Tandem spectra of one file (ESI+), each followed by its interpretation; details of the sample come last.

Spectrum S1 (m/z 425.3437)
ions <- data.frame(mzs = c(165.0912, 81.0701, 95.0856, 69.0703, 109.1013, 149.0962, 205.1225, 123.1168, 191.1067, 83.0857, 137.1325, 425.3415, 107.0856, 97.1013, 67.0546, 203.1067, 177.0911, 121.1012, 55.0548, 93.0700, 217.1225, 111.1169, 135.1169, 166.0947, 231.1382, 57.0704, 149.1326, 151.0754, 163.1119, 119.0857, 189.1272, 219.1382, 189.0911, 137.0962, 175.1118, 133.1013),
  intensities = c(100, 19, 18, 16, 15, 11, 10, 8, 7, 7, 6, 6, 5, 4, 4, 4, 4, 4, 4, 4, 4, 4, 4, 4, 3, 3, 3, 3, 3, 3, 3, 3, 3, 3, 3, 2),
  label = c("C10H13O2+", "C6H9+", "C7H11+", "C5H9+", "C8H13+", "C10H13O+", "C13H17O2+", "C9H15+", "C12H15O2+", "C6H11+", "C10H17+", "precursor", "C8H11+", "C7H13+", "C5H7+", "C13H15O2+", NA, NA, NA, NA, NA, NA, NA, NA, NA, NA, NA, NA, NA, NA, NA, NA, NA, NA, NA, NA))
Result: [M+H]+ of C29H44O2; best candidate, uncertain: alpha-Tocotrienol, CC(C)=CCCC(C)=CCCC(C)=CCCC1(C)CCc2c(C)c(O)c(C)c(C)c2O1. Likely class: Prenol lipids. (p = 0.67). Retention 312 s.
Structure candidates for C29H44O2 [M+H]+, most likely first: 0.67 alpha-Tocotrienol, CC(C)=CCCC(C)=CCCC(C)=CCCC1(C)CCc2c(C)c(O)c(C)c(C)c2O1; 0.03 C=CC(=C(C)CCC=C(C)CCCC(C)C)C1(C)CCc2c(C)c(O)c(C)c(C)c2O1; 0.30 not listed

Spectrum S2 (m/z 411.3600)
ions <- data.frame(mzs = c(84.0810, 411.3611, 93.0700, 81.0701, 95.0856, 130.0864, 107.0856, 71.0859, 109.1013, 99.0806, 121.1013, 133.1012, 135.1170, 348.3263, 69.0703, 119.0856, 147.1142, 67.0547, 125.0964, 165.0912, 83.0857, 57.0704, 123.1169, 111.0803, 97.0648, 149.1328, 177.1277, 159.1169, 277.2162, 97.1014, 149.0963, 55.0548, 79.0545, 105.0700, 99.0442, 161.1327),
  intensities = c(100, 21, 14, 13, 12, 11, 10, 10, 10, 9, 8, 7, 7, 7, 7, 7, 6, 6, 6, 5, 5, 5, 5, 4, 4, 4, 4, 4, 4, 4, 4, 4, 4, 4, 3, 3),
  label = c("C5H10N+", "precursor", "C7H9+", "C6H9+", "C7H11+", "C6H12NO2+", "C8H11+", "C5H11+", "C8H13+", "C6H11O+", NA, NA, NA, "C23H42NO+ (CH5NO2 lost)", "C5H9+", "C9H11+", NA, "C5H7+", "C8H13O+", "C10H13O2+", "C6H11+", "C4H9+", "C9H15+", "C7H11O+", "C6H9O+", "C11H17+", "C12H17O+", "C12H15+", NA, "C7H13+", NA, NA, NA, NA, NA, NA))
Result: A weak lead: FA 18:1 amide of lysine, C24H46N2O3, [M+H]+. (p = 0.58). Retention 313 s.

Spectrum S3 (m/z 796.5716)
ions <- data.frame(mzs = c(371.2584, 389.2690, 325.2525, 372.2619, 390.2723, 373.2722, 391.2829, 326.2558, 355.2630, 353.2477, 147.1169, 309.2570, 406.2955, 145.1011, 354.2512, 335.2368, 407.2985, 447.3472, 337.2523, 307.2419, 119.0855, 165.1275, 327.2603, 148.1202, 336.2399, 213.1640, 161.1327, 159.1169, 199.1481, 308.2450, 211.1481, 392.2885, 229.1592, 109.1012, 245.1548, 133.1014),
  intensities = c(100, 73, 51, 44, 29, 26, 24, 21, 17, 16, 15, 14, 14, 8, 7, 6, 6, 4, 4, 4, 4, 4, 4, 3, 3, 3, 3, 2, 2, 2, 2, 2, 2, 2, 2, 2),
  label = c("C24H35O3+", "C24H37O4+", "C23H33O+", NA, NA, "C24H37O3+", "C24H39O4+", NA, "C24H35O2+", "C24H33O2+", "C11H15+", "C23H33+", "C24H40NO4+", "C11H13+", NA, "C24H31O+", NA, "C28H47O4+", "C24H33O+", NA, NA, NA, NA, NA, NA, NA, NA, NA, NA, NA, NA, NA, NA, NA, NA, NA))
Result: Ion formula probably C48H78NO8+. (p = 0.61). Retention 288 s.
Structure candidates for C48H74O8 [M+NH4]+, most likely first: 0.13 CC(CCC(=O)O)C1CCC2C3CCC4CC(OC(=O)CCC(C)C5CCC6C7C(O)CC8CC(O)CCC8(C)C7CC(=O)C56C)CCC4(C)C3CC(=O)C12C (in silico); 0.87 not listed

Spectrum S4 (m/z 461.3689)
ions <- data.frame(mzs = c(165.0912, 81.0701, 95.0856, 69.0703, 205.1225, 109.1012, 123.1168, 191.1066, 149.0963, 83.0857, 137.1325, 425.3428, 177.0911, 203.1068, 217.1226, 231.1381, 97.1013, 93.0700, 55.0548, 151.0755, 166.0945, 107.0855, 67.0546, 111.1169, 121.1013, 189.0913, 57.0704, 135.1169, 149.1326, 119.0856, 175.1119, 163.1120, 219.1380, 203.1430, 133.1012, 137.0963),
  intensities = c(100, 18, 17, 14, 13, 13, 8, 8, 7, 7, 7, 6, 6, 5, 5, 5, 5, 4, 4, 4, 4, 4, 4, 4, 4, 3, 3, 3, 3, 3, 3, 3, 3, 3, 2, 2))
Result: Ranked ion formulas (unconfirmed): C23H49N4O5+ (score 0.19, explains 96%). By mass alone: 137.1325 C10H17+, 123.1168 C9H15+, 109.1012 C8H13+, 95.0856 C7H11+, 83.0857 C6H11+, 81.0701 C6H9+, 69.0703 C5H9+. Retention 314 s.

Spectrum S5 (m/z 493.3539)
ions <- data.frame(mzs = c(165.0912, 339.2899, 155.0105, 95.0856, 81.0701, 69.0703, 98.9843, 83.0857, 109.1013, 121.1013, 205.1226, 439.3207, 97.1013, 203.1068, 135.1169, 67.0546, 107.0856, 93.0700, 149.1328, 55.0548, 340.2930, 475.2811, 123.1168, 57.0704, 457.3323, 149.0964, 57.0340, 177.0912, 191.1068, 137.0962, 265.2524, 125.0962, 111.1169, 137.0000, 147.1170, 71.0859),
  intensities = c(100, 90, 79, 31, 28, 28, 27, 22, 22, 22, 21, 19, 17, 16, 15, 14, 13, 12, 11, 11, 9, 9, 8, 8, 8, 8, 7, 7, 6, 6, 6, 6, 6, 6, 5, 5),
  label = c("C10H13O2+", "C21H39O3+ (C8H10O3 lost)", NA, "C7H11+", "C6H9+", "C5H9+", NA, "C6H11+", "C8H13+", NA, "C13H17O2+", "C29H43O3+ (3 H2O lost)", "C7H13+", "C13H15O2+", NA, "C5H7+", "C8H11+", "C7H9+", "C11H17+", "C4H7+", NA, NA, "C9H15+", "C4H9+", "C29H45O4+ (2 H2O lost)", "C10H13O+", "C3H5O+", "C11H13O2+", "C12H15O2+", "C9H13O+", "C18H33O+", "C8H13O+", "C8H15+", NA, "C11H15+", "C5H11+"))
Result: Likely formula C29H48O6 ([M+H]+, ion C29H49O6+). (p = 0.76). Retention 311 s.

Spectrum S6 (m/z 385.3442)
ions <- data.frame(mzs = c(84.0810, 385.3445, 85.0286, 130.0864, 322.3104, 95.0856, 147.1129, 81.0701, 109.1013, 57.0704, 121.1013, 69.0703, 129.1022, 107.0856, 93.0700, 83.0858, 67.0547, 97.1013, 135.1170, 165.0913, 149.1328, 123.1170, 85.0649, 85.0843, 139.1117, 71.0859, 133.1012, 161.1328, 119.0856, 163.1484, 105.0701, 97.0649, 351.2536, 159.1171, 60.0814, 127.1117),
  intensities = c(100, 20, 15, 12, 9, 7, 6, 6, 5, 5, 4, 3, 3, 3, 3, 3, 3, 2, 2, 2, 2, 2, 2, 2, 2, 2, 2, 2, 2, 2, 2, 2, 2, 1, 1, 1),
  label = c("C5H10N+", "precursor", "C4H5O2+", "C6H12NO2+", "C21H40NO+ (CH5NO2 lost)", "C7H11+", "C6H15N2O2+", "C6H9+", "C8H13+", "C4H9+", NA, NA, NA, NA, NA, NA, NA, NA, NA, NA, NA, NA, NA, NA, NA, NA, NA, NA, NA, NA, NA, NA, NA, NA, NA, NA))
Result: Likely formula C22H44N2O3 ([M+H]+, ion C22H45N2O3+). Likely class: Carboxylic acids and derivatives. (p = 0.93). Retention 308 s.
Structure candidates for C22H44N2O3 [M+H]+, most likely first: 0.18 2-amino-6-(hexadecanoylamino)hexanoic acid, CCCCCCCCCCCCCCCC(=O)NCCCCC(N)C(=O)O; 0.12 Lys-C16:0, CCCCCCCCCCCCCCCC(=O)NC(CCCCN)C(=O)O; 0.70 not listed

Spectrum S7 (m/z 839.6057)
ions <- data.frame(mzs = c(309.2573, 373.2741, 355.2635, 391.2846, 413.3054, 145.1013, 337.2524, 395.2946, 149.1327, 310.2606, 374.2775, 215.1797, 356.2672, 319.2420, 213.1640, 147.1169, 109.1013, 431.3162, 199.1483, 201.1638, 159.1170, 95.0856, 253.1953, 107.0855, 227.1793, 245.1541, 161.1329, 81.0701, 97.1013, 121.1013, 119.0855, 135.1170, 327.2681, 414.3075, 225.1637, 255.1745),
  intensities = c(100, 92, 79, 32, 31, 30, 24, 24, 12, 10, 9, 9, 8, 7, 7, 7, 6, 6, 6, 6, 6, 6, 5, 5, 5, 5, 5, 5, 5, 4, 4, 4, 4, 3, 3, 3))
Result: By mass alone: 159.1170 C12H15+, 149.1327 C11H17+, 147.1169 C11H15+, 145.1013 C11H13+, 109.1013 C8H13+, 107.0855 C8H11+, 95.0856 C7H11+. Retention 286 s.

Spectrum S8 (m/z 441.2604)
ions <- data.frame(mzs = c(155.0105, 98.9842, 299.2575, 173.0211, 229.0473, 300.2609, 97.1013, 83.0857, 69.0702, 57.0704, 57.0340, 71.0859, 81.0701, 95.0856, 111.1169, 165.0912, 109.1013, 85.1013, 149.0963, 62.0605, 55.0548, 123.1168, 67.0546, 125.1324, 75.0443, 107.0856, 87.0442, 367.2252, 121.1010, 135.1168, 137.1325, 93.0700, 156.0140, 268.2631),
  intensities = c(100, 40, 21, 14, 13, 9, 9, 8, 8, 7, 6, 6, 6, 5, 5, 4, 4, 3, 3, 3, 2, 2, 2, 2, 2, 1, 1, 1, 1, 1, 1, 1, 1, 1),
  label = c("C3H8O5P+", "H4O4P+", "C18H35O3+ (C2H7O5P lost)", "C3H10O6P+", "C6H14O7P+", NA, "C7H13+", "C6H11+", "C5H9+", "C4H9+", "C3H5O+", "C5H11+", "C6H9+", "C7H11+", "C8H15+", "C10H13O2+", NA, NA, NA, NA, NA, NA, NA, NA, NA, NA, NA, NA, NA, NA, NA, NA, NA, NA))
Result: A weak lead: LPG O-14:1, C20H41O8P, [M+H]+. (p = 0.63). Retention 294 s.

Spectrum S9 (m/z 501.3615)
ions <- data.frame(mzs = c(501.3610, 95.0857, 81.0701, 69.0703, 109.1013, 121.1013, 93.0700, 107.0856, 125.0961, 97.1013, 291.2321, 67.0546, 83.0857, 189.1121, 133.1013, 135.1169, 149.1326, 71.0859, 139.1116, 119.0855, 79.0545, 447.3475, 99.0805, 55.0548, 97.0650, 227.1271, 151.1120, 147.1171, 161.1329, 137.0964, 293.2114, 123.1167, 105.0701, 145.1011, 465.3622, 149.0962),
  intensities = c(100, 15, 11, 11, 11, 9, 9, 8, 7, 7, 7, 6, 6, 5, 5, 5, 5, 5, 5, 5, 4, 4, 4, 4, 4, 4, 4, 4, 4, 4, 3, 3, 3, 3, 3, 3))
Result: Ranked ion formulas (unconfirmed): C28H53O5S+ (score 0.19, explains 100%). By mass alone: 161.1329 C12H17+, 149.1326 C11H17+, 147.1171 C11H15+, 145.1011 C11H13+, 137.0964 C9H13O+, 123.1167 C9H15+, 119.0855 C9H11+, 109.1013 C8H13+, 107.0856 C8H11+, 105.0701 C8H9+, 97.1013 C7H13+, 95.0857 C7H11+, 93.0700 C7H9+, 83.0857 C6H11+, 81.0701 C6H9+, 79.0545 C6H7+, 71.0859 C5H11+, 69.0703 C5H9+, 67.0546 C5H7+, 55.0548 C4H7+. Retention 316 s.

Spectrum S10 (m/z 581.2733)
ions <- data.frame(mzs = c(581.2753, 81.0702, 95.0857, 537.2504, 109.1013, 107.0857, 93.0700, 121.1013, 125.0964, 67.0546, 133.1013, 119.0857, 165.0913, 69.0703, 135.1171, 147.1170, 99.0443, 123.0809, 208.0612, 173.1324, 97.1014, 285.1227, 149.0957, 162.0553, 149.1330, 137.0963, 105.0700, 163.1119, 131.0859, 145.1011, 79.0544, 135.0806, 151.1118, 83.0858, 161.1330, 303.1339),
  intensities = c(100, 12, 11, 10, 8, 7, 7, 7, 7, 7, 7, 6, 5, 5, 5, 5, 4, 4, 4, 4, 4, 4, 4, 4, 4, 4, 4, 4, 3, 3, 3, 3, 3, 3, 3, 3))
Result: Ranked ion formulas (unconfirmed): C33H41O9+ (score 0.27, explains 96%). By mass alone: 173.1324 C13H17+, 161.1330 C12H17+, 149.1330 C11H17+, 147.1170 C11H15+, 145.1011 C11H13+, 131.0859 C10H11+, 123.0809 C8H11O+, 119.0857 C9H11+, 109.1013 C8H13+, 107.0857 C8H11+, 105.0700 C8H9+, 97.1014 C7H13+, 95.0857 C7H11+, 93.0700 C7H9+, 83.0858 C6H11+, 81.0702 C6H9+, 79.0544 C6H7+, 69.0703 C5H9+, 67.0546 C5H7+. Retention 309 s.

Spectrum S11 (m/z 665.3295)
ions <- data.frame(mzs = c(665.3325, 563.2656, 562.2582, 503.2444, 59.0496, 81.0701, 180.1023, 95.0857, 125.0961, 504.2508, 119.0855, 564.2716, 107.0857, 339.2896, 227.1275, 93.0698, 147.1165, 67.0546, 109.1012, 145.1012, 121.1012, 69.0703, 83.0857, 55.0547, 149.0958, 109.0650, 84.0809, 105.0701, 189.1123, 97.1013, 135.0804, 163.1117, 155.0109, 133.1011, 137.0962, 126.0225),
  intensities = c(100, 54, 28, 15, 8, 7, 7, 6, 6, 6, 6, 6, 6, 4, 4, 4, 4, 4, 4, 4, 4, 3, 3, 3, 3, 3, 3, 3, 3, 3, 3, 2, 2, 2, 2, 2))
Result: Ranked ion formulas (unconfirmed): C38H49O10+ (score 0.13, explains 95%). By mass alone: 147.1165 C11H15+, 145.1012 C11H13+, 119.0855 C9H11+, 109.1012 C8H13+, 107.0857 C8H11+, 105.0701 C8H9+, 95.0857 C7H11+, 93.0698 C7H9+, 84.0809 C5H10N+, 83.0857 C6H11+, 81.0701 C6H9+, 69.0703 C5H9+, 67.0546 C5H7+, 59.0496 C3H7O+, 55.0547 C4H7+. Retention 289 s.

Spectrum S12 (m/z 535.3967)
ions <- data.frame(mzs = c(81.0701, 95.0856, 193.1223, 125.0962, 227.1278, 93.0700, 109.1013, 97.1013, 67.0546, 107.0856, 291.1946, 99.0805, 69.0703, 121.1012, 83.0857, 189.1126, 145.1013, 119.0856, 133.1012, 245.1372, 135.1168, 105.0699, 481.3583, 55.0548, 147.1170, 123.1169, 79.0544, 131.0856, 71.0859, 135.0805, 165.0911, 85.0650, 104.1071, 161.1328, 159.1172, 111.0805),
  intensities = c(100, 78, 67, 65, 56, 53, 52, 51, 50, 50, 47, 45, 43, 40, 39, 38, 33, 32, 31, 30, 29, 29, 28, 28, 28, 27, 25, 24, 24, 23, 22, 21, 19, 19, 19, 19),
  label = c("C6H9+", "C7H11+", "C12H17O2+", "C8H13O+", "C12H19O4+", "C7H9+", "C8H13+", "C7H13+", "C5H7+", "C8H11+", "C18H27O3+", "C6H11O+", "C5H9+", NA, "C6H11+", "C9H17O4+", "C11H13+", "C9H11+", NA, "C12H21O5+", NA, "C8H9+", NA, "C4H7+", "C11H15+", "C9H15+", "C6H7+", "C10H11+", "C5H11+", "C9H11O+", "C10H13O2+", "C5H9O+", NA, "C12H17+", "C12H15+", "C7H11O+"))
Result: Likely formula C32H54O6 ([M+H]+, ion C32H55O6+). (p = 0.71). Retention 318 s.
Structure candidates for C32H54O6 [M+H]+, most likely first: 0.21 C=CC=CC(C)C1OC(=O)CCC=CC(C)C(O)CC(O)C=CC(C)C(O)C(C)CC(C)CCC(O)C1C; 0.03 C=CC=CC(C)C(O)C(C)C1CCC(C)CC(C)C(O)C(C)C=CC(O)CC(O)C(C)C=CCCC(=O)O1; 0.76 not listed

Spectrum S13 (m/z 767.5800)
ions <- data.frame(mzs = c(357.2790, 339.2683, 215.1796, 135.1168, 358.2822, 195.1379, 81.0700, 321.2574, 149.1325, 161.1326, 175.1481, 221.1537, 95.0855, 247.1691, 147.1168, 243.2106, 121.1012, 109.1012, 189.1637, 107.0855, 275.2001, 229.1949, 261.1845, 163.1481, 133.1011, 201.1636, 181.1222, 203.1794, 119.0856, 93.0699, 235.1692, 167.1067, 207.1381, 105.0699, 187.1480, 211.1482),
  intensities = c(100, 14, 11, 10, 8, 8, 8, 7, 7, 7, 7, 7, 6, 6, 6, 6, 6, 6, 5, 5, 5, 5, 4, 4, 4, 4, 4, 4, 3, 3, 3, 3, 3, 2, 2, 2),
  label = c("C24H37O2+", "C24H35O+", "C16H23+", NA, NA, "C12H19O2+", "C6H9+", "C24H33+", "C11H17+", "C12H17+", "C13H19+", "C14H21O2+", "C7H11+", "C16H23O2+", "C11H15+", "C18H27+", NA, "C8H13+", "C14H21+", "C8H11+", "C18H27O2+", "C17H25+", "C17H25O2+", "C12H19+", NA, "C15H21+", NA, NA, NA, NA, NA, NA, NA, NA, NA, NA))
Result: [M+H]+ of C48H78O7; a weak lead is CC(CCC(=O)OC1CCC2(C)C(CCC3C2CC(O)C2(C)C(C(C)CCC(=O)O)CCC32)C1)C1CCC2C3CCC4CC(O)CCC4(C)C3CC(O)C12C or something close to it. Likely class: Steroids and steroid derivatives. (p = 0.51). Retention 297 s.

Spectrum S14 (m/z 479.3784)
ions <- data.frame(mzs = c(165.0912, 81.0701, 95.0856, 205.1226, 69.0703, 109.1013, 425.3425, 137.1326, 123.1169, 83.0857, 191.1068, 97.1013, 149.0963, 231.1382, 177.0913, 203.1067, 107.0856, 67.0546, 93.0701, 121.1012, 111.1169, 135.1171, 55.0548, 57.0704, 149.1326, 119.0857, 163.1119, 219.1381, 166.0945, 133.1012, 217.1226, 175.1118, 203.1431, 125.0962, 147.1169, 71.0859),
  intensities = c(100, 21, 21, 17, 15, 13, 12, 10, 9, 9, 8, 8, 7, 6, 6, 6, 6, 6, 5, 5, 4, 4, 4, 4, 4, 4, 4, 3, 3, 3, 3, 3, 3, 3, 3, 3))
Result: By mass alone: 137.1326 C10H17+, 123.1169 C9H15+, 109.1013 C8H13+, 107.0856 C8H11+, 97.1013 C7H13+, 95.0856 C7H11+, 93.0701 C7H9+, 83.0857 C6H11+, 81.0701 C6H9+, 69.0703 C5H9+, 67.0546 C5H7+. Retention 315 s.

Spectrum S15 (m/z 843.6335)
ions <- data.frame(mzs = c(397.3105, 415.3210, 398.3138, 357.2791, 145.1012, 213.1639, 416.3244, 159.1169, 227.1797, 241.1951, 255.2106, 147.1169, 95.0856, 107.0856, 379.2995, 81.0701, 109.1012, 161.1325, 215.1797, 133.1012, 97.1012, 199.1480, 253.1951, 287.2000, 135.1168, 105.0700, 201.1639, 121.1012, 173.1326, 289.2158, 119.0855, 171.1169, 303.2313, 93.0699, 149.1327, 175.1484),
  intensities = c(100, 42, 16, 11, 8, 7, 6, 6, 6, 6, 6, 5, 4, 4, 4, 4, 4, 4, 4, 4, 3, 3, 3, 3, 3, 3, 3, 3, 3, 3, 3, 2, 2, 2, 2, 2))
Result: By mass alone: 159.1169 C12H15+, 145.1012 C11H13+. Retention 299 s.

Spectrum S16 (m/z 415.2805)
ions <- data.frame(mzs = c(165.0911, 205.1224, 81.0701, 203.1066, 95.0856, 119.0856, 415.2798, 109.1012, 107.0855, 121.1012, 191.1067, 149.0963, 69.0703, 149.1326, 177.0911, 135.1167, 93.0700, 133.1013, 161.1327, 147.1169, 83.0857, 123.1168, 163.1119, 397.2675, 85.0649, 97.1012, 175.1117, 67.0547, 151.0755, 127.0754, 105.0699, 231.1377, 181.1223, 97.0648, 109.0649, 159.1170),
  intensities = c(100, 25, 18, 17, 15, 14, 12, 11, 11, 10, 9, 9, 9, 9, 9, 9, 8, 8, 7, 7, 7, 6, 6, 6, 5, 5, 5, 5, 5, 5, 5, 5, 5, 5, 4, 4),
  label = c("C10H13O2+", "C13H17O2+", "C6H9+", "C13H15O2+", "C7H11+", "C9H11+", "precursor", "C8H13+", "C8H11+", NA, "C12H15O2+", "C10H13O+", "C5H9+", "C11H17+", "C11H13O2+", NA, "C7H9+", NA, "C12H17+", "C11H15+", "C6H11+", "C9H15+", "C11H15O+", NA, "C5H9O+", "C7H13+", "C12H15O+", "C5H7+", "C9H11O2+", "C7H11O2+", "C8H9+", "C15H19O2+ (C11H20O2 lost)", "C11H17O2+", "C6H9O+", "C7H9O+", "C12H15+"))
Result: Likely formula C26H38O4 ([M+H]+, ion C26H39O4+). (p = 0.81). Retention 320 s.
Structure candidates for C26H38O4 [M+H]+, most likely first: 0.48 11'-Carboxy-alpha-tocotrienol, CC(=CCCC1(C)CCc2c(C)c(O)c(C)c(C)c2O1)CCC=C(C)CCC(=O)O; 0.52 not listed

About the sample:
Sample origin: Homo sapiens
Acquired on: Q Exactive
Run details: material: feces; clinical group: healthy; extract: ethanol-water (9:1); method: C18 positive ESI, Q Exactive
Project: Amerindians UrbanizationGradient
Tags: feces, urine, skin, urban
Repository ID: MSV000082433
